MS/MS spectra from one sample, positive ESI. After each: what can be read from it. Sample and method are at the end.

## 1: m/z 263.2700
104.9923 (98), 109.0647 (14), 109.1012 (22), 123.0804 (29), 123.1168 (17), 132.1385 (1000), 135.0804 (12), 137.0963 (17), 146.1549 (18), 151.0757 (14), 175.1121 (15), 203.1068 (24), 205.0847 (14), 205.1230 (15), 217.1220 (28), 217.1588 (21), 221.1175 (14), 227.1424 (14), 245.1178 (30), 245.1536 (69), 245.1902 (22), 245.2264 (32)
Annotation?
Ion formula probably C14H35N2O2+. Observed at 14.5 min.
Assigned peaks: 132.1385: C7H18NO+ (C7H17NO lost)

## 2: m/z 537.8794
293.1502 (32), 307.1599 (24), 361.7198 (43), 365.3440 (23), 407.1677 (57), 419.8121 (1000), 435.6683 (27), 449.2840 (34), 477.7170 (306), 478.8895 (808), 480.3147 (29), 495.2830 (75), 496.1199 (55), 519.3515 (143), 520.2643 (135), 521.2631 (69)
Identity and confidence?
Reads as inorganic or metal-containing ion. Observed at 14.6 min.

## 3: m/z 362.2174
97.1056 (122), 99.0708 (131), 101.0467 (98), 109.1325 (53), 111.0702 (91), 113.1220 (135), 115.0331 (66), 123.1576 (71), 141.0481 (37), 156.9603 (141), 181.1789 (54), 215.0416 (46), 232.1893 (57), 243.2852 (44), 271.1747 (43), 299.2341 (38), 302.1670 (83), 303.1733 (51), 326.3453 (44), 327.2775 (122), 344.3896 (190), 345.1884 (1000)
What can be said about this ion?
Composition C17H32NO7+; not identified further. A better scan would help confirm this. Observed at 14.7 min.

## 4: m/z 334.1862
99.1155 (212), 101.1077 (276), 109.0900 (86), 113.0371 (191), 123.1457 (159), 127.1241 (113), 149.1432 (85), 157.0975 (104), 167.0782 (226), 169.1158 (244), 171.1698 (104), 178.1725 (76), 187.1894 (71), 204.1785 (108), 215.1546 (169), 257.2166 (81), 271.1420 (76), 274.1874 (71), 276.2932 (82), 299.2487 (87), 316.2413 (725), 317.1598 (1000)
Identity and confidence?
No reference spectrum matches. Formula: undetermined. Mass differences fit NH3 to 317.1598. Fragments with one fitting formula: 157.0975 C7H13N2O2+, 101.1077 C5H13N2+. Observed at 14.7 min.

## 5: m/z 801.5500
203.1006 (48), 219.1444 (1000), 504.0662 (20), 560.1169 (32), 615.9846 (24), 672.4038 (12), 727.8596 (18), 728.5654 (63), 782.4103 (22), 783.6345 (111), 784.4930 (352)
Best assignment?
Tentatively Irganox 3114, CC(C)(C)c1cc(Cn2c(=O)n(Cc3cc(C(C)(C)C)c(O)c(C(C)(C)C)c3)c(=O)n(Cc3cc(C(C)(C)C)c(O)c(C(C)(C)C)c3)c2=O)cc(C(C)(C)C)c1O or a related isomer (C48H69N3O6, [M+NH4]+). A better scan would help confirm this. Observed at 14.7 min.
Assigned peaks: 219.1444: C8H19N4O3+
Candidates for C48H69N3O6 [M+NH4]+, with the chance of each: Irganox 3114, CC(C)(C)c1cc(Cn2c(=O)n(Cc3cc(C(C)(C)C)c(O)c(C(C)(C)C)c3)c(=O)n(Cc3cc(C(C)(C)C)c(O)c(C(C)(C)C)c3)c2=O)cc(C(C)(C)C)c1O (28%); other (72%)

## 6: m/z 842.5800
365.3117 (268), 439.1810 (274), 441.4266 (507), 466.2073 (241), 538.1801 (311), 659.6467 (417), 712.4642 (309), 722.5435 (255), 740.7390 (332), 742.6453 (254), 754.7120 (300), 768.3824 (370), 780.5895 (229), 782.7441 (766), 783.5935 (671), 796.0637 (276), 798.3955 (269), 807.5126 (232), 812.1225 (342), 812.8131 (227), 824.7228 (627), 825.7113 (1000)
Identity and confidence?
Ion formula probably C50H76N5O6+. This ion alone may not settle the call. Some main peaks are unassigned, so the spectrum may be mixed. Observed at 14.7 min.

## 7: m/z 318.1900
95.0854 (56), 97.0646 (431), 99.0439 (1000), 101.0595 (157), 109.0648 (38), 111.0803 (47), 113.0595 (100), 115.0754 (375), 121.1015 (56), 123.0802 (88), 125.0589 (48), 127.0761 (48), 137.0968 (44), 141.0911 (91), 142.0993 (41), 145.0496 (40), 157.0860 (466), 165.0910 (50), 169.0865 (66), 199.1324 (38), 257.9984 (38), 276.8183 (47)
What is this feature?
Ion C15H28NO6+, likely [M+NH4]+ of C15H24O6; structure open. Observed at 14.8 min.
Assigned peaks: 169.0865: C9H13O3+ (C6H15NO3 lost); 165.0910: C10H13O2+ (C5H15NO4 lost); 157.0860: C8H13O3+ (C7H15NO3 lost); 141.0911: C8H13O2+ (C7H15NO4 lost); 137.0968: C9H13O+ (C6H15NO5 lost); 127.0761: C7H11O2+ (C8H17NO4 lost); 125.0589: C7H9O2+ (C8H19NO4 lost); 123.0802: C8H11O+ (C7H17NO5 lost); 121.1015: C9H13+ (C6H15NO6 lost); 115.0754: C6H11O2+; 113.0595: C6H9O2+; 111.0803: C7H11O+; 101.0595: C5H9O2+; 99.0439: C5H7O2+; 97.0646: C6H9O+; 95.0854: C7H11+
Candidates for C15H24O6 [M+NH4]+, with the chance of each: CC=COC1C(C2COC(C)(C)O2)OC2OC(C)(C)OC21 (11%); other (89%)

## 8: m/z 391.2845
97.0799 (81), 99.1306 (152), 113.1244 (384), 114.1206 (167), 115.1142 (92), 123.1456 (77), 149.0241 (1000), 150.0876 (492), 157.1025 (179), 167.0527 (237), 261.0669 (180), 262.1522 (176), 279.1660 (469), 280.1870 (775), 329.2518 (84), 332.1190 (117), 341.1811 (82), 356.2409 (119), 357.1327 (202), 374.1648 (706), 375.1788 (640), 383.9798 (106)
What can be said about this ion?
Ion formula probably C24H39O4+. Some main peaks are unassigned, so the spectrum may be mixed. Observed at 14.9 min.

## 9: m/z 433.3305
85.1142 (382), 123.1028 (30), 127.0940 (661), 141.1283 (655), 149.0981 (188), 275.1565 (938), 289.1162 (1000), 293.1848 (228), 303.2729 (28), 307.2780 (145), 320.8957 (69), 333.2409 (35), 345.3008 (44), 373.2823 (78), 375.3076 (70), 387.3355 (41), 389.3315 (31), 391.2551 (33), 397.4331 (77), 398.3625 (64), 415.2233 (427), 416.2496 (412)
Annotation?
Ion formula probably C27H45O4+. Some main peaks are unassigned, so the spectrum may be mixed. Observed at 15.0 min.

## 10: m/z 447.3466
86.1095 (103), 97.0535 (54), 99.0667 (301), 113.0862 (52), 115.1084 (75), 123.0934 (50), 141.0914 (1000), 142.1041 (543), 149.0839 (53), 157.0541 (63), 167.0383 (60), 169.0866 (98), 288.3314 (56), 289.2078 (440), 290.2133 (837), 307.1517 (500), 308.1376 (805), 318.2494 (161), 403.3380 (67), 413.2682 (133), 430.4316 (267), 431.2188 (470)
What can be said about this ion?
Ion formula probably C28H47O4+. Some main peaks are unassigned, so the spectrum may be mixed. Observed at 15.1 min.

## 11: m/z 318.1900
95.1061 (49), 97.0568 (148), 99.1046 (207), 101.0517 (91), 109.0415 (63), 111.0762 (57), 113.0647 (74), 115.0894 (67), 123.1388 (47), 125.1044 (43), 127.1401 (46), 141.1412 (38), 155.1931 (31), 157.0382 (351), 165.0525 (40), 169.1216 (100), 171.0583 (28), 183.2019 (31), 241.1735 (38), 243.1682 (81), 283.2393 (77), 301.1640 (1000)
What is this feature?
Composition C15H28NO6+; not identified further. A better scan would help confirm this. Observed at 15.3 min.
Assigned peaks: 301.1640: C15H25O6+ (NH3 lost); 169.1216: C10H17O2+ (C5H11NO4 lost)

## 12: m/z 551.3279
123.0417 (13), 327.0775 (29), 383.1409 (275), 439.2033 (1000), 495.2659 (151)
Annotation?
Tentatively bis(2,4-ditert-butylphenyl) phenyl phosphate, CC(C)(C)c1ccc(OP(=O)(Oc2ccccc2)Oc2ccc(C(C)(C)C)cc2C(C)(C)C)c(C(C)(C)C)c1 (C34H47O4P, [M+H]+). Observed at 15.3 min.
Assigned peaks: 495.2659: C30H40O4P+ (C4H8 lost); 439.2033: C26H32O4P+ (C8H16 lost); 383.1409: C22H24O4P+ (C12H24 lost)
Candidates for C34H47O4P [M+H]+, with the chance of each: bis(2,4-ditert-butylphenyl) phenyl phosphate, CC(C)(C)c1ccc(OP(=O)(Oc2ccccc2)Oc2ccc(C(C)(C)C)cc2C(C)(C)C)c(C(C)(C)C)c1 (55%); other (45%)

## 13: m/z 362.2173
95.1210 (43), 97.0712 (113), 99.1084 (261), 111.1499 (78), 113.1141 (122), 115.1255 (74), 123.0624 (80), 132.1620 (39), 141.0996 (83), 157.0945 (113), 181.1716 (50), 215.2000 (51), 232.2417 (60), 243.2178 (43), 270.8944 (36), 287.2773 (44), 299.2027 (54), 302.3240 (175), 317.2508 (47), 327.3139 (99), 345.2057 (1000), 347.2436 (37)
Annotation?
Composition C17H32NO7+; not identified further. A better scan would help confirm this. Observed at 15.5 min.

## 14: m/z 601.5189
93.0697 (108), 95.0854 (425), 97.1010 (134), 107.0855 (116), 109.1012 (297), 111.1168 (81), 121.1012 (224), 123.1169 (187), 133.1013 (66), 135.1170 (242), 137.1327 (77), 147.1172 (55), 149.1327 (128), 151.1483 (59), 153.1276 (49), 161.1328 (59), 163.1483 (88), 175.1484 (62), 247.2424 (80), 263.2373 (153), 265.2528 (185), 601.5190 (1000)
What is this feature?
Ion C39H69O4+, likely [M+H-H2O]+ of C39H70O5; structure open. Observed at 15.5 min.
Assigned peaks: 601.5190: C39H69O4+ (precursor); 265.2528: C18H33O+; 263.2373: C18H31O+; 247.2424: C18H31+; 175.1484: C13H19+; 163.1483: C12H19+; 161.1328: C12H17+; 153.1276: C10H17O+; 151.1483: C11H19+; 149.1327: C11H17+; 147.1172: C11H15+; 137.1327: C10H17+; 135.1170: C10H15+; 133.1013: C10H13+; 123.1169: C9H15+; 121.1012: C9H13+; 111.1168: C8H15+; 109.1012: C8H13+; 107.0855: C8H11+; 97.1010: C7H13+; 95.0854: C7H11+; 93.0697: C7H9+

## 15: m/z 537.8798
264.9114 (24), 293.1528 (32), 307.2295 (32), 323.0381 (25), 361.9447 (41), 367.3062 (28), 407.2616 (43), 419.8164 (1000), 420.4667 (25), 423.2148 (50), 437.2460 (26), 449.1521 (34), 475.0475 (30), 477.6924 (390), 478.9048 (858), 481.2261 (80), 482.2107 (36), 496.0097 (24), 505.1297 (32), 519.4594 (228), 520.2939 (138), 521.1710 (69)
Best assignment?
Reads as inorganic or metal-containing ion. Observed at 15.5 min.

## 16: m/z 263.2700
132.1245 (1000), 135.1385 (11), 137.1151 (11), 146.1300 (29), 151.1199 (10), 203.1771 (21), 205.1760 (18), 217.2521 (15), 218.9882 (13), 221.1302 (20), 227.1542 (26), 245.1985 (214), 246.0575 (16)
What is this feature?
Ion formula probably C14H35N2O2+. A better scan would help confirm this. Observed at 15.5 min.

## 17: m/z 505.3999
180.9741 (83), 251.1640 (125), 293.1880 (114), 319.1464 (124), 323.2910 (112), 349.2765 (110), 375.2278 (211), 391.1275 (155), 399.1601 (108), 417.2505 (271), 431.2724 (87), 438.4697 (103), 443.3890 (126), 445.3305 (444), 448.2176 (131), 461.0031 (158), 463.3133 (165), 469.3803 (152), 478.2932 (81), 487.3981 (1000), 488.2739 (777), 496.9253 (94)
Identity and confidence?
Ion formula probably C30H53N2O4+. Observed at 15.6 min.

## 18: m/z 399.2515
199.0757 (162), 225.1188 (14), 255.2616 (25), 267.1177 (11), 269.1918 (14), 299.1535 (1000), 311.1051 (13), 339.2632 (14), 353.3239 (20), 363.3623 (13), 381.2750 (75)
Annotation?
Composition C18H40O7P+; not identified further. A better scan would help confirm this. Some main peaks are unassigned, so the spectrum may be mixed. Observed at 15.8 min.

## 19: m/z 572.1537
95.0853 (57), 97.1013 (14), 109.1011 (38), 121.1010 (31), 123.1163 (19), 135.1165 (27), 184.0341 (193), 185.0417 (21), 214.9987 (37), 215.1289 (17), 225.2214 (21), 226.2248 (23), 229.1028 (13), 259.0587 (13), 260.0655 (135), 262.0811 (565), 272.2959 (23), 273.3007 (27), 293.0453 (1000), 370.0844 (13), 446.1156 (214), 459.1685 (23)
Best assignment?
Ion formula probably C36H30NS3+. Observed at 15.8 min.
Assigned peaks: 446.1156: C30H22S2+•; 293.0453: C18H13S2+; 262.0811: C18H14S+•; 260.0655: C18H12S+•; 184.0341: C12H8S+•; 95.0853: C7H11+
Candidates for C36H26S3 [M+NH4]+, with the chance of each: c1ccc(Sc2ccc(-c3ccc(Sc4ccc(-c5ccc(Sc6ccccc6)cc5)cc4)cc3)cc2)cc1 (48%); other (52%)

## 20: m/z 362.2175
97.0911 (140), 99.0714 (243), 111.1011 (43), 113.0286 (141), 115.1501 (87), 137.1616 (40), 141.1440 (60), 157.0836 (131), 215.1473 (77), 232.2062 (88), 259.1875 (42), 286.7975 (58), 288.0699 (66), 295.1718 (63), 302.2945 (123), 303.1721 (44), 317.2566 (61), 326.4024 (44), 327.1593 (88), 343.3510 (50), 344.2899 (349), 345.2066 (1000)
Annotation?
Composition C17H32NO7+; not identified further. A better scan would help confirm this. Observed at 15.9 min.

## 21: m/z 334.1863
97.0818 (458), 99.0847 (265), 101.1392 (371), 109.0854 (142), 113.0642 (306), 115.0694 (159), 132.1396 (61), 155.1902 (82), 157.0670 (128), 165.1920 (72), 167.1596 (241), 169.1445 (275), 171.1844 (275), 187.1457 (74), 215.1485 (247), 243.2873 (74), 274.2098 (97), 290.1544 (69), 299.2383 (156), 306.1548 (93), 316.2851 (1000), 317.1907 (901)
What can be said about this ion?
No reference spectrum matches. Formula: undetermined. Fragments with one fitting formula: 169.1445 C8H17N4+. Observed at 16.0 min.

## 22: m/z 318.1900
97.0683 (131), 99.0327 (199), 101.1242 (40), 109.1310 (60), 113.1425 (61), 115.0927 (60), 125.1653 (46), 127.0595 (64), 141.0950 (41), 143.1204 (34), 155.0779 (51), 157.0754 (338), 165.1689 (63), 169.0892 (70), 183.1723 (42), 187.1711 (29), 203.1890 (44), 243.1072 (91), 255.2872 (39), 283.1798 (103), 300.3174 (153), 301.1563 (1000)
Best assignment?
Composition C15H28NO6+; not identified further. A better scan would help confirm this. Some main peaks are unassigned, so the spectrum may be mixed. Observed at 16.0 min.

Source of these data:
Sample origin: Homo sapiens
MS platform: LTQ Velos ETD
Method: LC-MS/MS lipidomics positive mode
Clinical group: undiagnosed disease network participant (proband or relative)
Material: blood plasma
Project: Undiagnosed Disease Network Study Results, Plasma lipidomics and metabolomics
